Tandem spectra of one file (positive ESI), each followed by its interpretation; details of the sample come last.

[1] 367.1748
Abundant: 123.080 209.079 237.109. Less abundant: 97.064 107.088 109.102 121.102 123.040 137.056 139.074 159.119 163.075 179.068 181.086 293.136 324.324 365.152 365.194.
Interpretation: Ion formula probably C19H27O7+. Much of the strong signal is not assigned to this ion. It comes off at 446 s.

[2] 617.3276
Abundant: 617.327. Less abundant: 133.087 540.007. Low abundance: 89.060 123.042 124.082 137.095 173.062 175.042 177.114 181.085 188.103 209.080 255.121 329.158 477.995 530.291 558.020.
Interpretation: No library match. Formula: undetermined. Fragments with one fitting formula: 89.060 C4H9O2+. Often a marker: 89.060 (polyethylene glycol unit); isomers are possible. It comes off at 447 s.

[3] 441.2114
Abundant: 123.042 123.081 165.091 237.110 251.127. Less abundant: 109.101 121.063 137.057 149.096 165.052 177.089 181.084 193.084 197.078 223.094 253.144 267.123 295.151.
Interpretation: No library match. Formula: undetermined. Neutral losses: C6H10O4 to 295.151. Fragments with one fitting formula: 109.101 C8H13+. It comes off at 451 s.

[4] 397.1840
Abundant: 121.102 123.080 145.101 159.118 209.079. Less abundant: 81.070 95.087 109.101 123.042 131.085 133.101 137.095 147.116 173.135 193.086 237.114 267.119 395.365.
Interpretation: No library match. Formula: undetermined. Fragments with one fitting formula: 147.116 C11H15+, 145.101 C11H13+, 133.101 C10H13+, 121.102 C9H13+, 109.101 C8H13+, 81.070 C6H9+. It comes off at 455 s.

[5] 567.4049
Abundant: 423.364 [C30H47O+]. Less abundant: 89.060 113.060 [C6H9O2+] 119.086 [C9H11+] 121.100 [C9H13+] 123.041 123.080 135.116 [C10H15+] 137.056 181.084 193.083 201.164 [C15H21+] 203.180 [C15H23+] 209.080 [C11H13O4+] 237.112 [C13H17O4+] 269.229 293.137 [C16H21O5+] 424.374.
Interpretation: Ion formula probably C36H55O5+. It comes off at 459 s.
Structure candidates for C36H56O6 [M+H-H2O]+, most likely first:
- Bevirimat, C=C(C)C1CCC2(C(=O)O)CCC3(C)C(CCC4C5(C)CCC(OC(=O)CC(C)(C)C(=O)O)C(C)(C)C5CCC43C)C12 (0.11)
- C=C(C)C1CCC2(COC(=O)CCC(=O)O)CCC3(C)C(CCC4C5(C)CCC(OC(C)=O)C(C)(C)C5CCC43C)C12 (0.03)
- something else (0.86)

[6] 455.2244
Abundant: 123.041 [C5H8NaO2+] 123.082 209.080 [C11H13O4+] 237.109 [C11H18NaO4+] 267.118 [C12H20NaO5+]. Less abundant: 95.086 [C7H11+] 97.066 [C6H9O+] 107.085 [C8H11+] 109.102 121.063 [C6H10NaO+] 137.057 [C6H10NaO2+] 179.069 [C10H11O3+] 181.085 [C10H13O3+] 197.081 [C10H13O4+] 223.096 [C12H15O4+] 255.119 [C11H20NaO5+] 295.152 455.228 [precursor].
Interpretation: Ion formula probably C21H36NaO9+. A better scan would help confirm this. It comes off at 459 s.

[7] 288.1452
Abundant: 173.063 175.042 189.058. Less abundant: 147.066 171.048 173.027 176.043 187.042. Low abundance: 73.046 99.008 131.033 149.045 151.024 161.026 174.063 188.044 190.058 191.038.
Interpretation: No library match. Formula: undetermined. Fragments with one fitting formula: 99.008 C4H3O3+. It comes off at 461 s.

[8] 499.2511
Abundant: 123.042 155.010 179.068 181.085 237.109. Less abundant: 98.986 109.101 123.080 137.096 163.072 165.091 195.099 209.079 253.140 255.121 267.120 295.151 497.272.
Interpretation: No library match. Formula: undetermined. Fragments with one fitting formula: 109.101 C8H13+. It comes off at 461 s.

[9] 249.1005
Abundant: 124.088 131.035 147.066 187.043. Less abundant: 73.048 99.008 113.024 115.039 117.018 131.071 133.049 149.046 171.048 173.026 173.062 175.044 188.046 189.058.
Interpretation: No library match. Candidate ion formulas, none certain: C8H17N4O3S+ (68% of fragment height). Fragments with one fitting formula: 115.039 C5H7O3+, 113.024 C5H5O3+, 99.008 C4H3O3+. It comes off at 462 s.

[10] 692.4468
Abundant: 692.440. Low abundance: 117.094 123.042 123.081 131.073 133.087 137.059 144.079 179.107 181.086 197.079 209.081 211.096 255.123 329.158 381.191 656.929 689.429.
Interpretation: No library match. Formula: undetermined. It comes off at 464 s.

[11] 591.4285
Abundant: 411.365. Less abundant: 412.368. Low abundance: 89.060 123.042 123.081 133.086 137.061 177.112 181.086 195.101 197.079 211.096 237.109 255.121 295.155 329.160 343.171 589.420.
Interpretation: Ion formula probably C35H59O7+. A better scan would help confirm this. It comes off at 470 s.

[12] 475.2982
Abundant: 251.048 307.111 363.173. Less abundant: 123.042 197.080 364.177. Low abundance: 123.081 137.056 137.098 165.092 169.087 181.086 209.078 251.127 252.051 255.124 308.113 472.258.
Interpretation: Ion formula probably C28H44O4P+. A better scan would help confirm this. It comes off at 473 s.

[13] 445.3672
Abundant: 165.091 [C10H13O2+]. Less abundant: 123.079 205.121 [C13H17O2+]. Low abundance: 95.086 [C7H11+] 97.064 [C6H9O+] 109.064 [C7H9O+] 111.080 [C7H11O+] 123.042 135.078 137.095 [C9H13O+] 163.111 [C11H15O+] 166.094 177.089 181.083 191.106 [C12H15O2+] 197.080 255.120 427.356 [C29H47O2+ (loss of H2O)].
Interpretation: Ion C29H49O3+, likely [M+H]+ of C29H48O3; structure open. It comes off at 493 s.
Structure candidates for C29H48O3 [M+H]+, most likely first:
- C=C(C)CCCC(C)CCCC(C)CCCC(C)(O)CCC1=C(C)C(=O)C(C)=C(C)C1=O (0.07)
- Cc1c(C)c2c(c(C=O)c1O)CCC(C)(CCCC(C)CCCC(C)CCCC(C)C)O2 (0.07)
- Cc1c(C)c2c(c(C)c1O)CCC(C)(CCCC(C)CCCC(C)CCCC(C)C=O)O2 (in silico) (0.05)
- Cc1c(C)c2c(c(C)c1O)CCC(C)(CCCC(C)CCCC(C)CCCC1(C)CO1)O2 (in silico) (0.05)
- something else (0.76)

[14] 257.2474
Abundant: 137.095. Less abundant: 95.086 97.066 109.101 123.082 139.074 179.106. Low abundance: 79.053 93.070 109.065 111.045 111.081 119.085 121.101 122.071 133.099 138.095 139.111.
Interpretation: Ion C16H33O2+, likely [M+H]+ of C16H32O2; structure open. It comes off at 494 s.

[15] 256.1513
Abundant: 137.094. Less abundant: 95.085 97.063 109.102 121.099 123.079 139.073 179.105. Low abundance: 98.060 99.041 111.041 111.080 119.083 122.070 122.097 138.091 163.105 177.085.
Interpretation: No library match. Formula: undetermined. It comes off at 520 s.

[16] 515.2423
Abundant: 123.041 123.079 181.079 197.076. Less abundant: 137.055 [C3H9N2O4+] 179.100 195.099 [C7H11N6O+] 209.074 211.090 237.110 251.123 255.118 256.259 267.117 283.113 283.259 [C14H31N6+] 512.499 513.386.
Interpretation: Ion formula probably C21H35N6O9+. This spectrum alone may not be enough to confirm it. It comes off at 531 s.

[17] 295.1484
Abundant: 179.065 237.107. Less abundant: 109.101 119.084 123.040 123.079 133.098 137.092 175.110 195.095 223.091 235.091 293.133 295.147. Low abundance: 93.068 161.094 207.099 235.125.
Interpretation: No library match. Formula: undetermined. Fragments with one fitting formula: 109.101 C8H13+. It comes off at 544 s.

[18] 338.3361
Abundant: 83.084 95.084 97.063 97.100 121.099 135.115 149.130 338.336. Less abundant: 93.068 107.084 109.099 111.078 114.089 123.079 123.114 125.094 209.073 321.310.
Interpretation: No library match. Formula: undetermined. Neutral losses: NH3 to 321.310. Fragments with one fitting formula: 97.100 C7H13+, 83.084 C6H11+. It comes off at 549 s.

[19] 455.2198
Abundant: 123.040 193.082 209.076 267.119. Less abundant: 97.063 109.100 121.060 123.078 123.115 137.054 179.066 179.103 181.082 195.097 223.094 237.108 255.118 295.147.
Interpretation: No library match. Formula: undetermined. It comes off at 564 s.

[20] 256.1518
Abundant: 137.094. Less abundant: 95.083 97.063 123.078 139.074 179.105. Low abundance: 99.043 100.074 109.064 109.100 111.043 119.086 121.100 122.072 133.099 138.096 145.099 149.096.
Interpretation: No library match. Formula: undetermined. It comes off at 565 s.

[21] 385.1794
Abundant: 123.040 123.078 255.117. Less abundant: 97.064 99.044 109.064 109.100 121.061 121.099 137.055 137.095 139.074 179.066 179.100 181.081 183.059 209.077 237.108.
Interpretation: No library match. Formula: undetermined. It comes off at 574 s.

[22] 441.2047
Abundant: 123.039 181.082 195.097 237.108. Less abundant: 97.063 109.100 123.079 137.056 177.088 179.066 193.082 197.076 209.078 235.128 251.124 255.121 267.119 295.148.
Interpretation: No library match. Candidate ion formulas, none certain: C21H33N2O6S+ (88% of fragment height). Neutral losses: C6H10O4 to 295.148. It comes off at 578 s.

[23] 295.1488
Abundant: 179.066 237.106. Less abundant: 107.085 [C8H11+] 109.099 119.084 [C9H11+] 123.040 123.079 195.098 [C9H16NaO3+] 295.148 [precursor]. Low abundance: 95.085 [C7H11+] 121.100 [C9H13+] 135.077 [C7H12NaO+] 137.057 [C6H10NaO2+] 179.103 [C9H16NaO2+] 191.105 [C12H15O2+] 235.092 [C11H16NaO4+ (loss of C3H8O)] 235.128 [C12H20NaO3+ (loss of C2H4O2)] 293.133.
Interpretation: Ion formula probably C14H24NaO5+. This spectrum alone may not be enough to confirm it. It comes off at 579 s.

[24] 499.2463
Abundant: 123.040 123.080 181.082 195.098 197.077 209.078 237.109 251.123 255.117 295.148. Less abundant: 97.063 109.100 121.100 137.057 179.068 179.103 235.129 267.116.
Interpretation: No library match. Formula: undetermined. Fragments with one fitting formula: 121.100 C9H13+. It comes off at 587 s.

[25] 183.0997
Abundant: 123.079. Less abundant: 105.069. Low abundance: 77.038 79.053 85.027 91.052 93.069 95.083 97.061 107.047 108.056 109.062 111.070 116.970 119.082 124.084 135.084 137.095.
Interpretation: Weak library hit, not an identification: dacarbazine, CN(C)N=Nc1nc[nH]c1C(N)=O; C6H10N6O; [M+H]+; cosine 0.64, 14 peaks. Formula: undetermined. Neutral losses: CH2O2 to 137.095. It comes off at 590 s.

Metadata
Species: Homo sapiens
Mass spectrometer: maXis
Extract: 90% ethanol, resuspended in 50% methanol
Material: feces (swab extract)
Method: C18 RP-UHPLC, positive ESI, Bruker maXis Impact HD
Data set: feeding study
